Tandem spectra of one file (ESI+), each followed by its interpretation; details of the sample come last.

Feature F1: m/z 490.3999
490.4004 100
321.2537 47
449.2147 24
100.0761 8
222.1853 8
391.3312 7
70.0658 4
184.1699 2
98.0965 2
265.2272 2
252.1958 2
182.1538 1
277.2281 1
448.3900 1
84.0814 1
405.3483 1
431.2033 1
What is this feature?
Fragments with one fitting formula: 100.0761 C5H10NO+, 70.0658 C4H8N+. tR 361 s.

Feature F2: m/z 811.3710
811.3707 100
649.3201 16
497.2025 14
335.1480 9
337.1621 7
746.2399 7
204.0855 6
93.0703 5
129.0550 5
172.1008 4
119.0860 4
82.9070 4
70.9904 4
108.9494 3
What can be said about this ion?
Neutral losses: C6H10O5 to 649.3201. Fragments with one fitting formula: 129.0550 C6H9O3+, 119.0860 C9H11+, 93.0703 C7H9+. tR 362 s.

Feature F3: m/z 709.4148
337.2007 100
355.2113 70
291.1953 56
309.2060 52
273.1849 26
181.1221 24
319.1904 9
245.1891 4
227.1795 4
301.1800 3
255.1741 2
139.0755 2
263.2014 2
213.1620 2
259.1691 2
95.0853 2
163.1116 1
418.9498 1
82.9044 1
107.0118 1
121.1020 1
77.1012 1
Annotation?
Peaks explained: 355.2113 C19H31O6+, 337.2007 C19H29O5+, 291.1953 C18H27O3+. Tentative composition C38H61O12+. tR 367 s.

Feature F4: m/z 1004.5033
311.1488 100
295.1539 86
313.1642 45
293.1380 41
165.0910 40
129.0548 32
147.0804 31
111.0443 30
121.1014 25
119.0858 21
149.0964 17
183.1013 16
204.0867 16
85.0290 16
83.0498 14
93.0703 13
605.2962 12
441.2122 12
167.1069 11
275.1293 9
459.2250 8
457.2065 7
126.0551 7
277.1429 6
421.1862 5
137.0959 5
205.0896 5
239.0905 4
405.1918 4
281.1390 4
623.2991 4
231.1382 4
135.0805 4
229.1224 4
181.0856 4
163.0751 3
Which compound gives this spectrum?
Ion C48H78NO21+, likely [M+NH4]+ of C48H74O21; structure open. tR 368 s.

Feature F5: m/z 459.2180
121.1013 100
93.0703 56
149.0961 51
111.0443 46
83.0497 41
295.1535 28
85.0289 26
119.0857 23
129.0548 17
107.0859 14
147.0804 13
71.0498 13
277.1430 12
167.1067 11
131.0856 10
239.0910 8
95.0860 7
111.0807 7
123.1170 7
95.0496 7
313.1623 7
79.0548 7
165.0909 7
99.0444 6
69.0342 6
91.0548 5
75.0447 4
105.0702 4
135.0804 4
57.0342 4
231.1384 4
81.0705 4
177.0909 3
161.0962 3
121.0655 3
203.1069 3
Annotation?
Ranked ion formulas (unconfirmed): C17H35N2O12+, score 0.55; C29H31O5+, score 0.31. Fragments with one fitting formula: 111.0443 C6H7O2+, 93.0703 C7H9+, 83.0497 C5H7O+. tR 368 s.

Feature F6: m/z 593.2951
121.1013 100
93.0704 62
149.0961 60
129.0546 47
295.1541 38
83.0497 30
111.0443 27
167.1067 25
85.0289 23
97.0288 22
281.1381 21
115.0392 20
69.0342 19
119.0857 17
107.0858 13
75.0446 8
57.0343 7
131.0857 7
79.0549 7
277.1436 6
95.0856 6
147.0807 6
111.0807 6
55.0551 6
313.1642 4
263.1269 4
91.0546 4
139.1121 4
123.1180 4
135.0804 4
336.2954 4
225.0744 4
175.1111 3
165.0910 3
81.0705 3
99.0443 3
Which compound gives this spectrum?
Fragments: 149.0961 C10H13O+, 129.0546 C6H9O3+, 93.0704 C7H9+. Tentative composition C31H45O11+. tR 375 s.

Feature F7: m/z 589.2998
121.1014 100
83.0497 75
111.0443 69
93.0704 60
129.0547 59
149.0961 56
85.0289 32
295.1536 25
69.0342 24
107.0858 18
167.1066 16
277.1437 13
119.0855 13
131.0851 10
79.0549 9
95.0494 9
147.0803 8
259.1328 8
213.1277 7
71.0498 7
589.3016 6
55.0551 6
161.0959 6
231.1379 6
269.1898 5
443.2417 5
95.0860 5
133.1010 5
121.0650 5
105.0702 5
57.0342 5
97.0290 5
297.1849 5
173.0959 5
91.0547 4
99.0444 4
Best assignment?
Tentative composition C32H45O10+. tR 380 s.

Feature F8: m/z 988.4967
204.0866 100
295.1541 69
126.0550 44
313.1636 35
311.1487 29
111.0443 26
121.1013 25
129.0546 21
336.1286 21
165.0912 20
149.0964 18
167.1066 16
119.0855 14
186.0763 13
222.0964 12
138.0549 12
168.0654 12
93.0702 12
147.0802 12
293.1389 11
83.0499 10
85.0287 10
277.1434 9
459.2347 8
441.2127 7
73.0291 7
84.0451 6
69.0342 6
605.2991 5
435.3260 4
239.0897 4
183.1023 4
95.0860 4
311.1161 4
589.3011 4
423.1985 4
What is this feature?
Fragments with one fitting formula: 119.0855 C9H11+, 93.0702 C7H9+, 83.0499 C5H7O+. tR 396 s.

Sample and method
Organism: Acacia paradoxa
MS platform: Orbitrap Fusion
Setting: botanical garden, adult live plants
Title: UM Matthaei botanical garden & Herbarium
